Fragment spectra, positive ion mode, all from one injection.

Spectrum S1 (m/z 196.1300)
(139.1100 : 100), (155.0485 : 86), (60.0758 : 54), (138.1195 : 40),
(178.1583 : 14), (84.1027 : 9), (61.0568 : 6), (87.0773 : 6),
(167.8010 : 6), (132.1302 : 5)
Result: Reads as multiply charged ion. Another ion of the same compound would help confirm this. Elutes at 1028 s. Collision energy 35.

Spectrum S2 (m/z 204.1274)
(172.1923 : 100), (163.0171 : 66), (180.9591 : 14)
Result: Reads as multiply charged ion. Another ion of the same compound would help confirm this. Elutes at 922 s. Collision energy 35.

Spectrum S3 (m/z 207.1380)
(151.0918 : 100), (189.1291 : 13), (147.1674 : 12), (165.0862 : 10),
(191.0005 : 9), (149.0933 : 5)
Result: Ion formula probably C13H19O2+. The call may need more than this one scan. Much of the strong signal is not assigned to this ion. Elutes at 1425 s. Collision energy 35.

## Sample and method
Listed for the study as a whole: Physcomitrium patens, blank sample
Acquired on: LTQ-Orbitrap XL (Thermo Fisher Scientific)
This injection: organism: Physcomitrium patens; strain: Gransden; tissue: gametophore; treatment: 34S treatment
Study: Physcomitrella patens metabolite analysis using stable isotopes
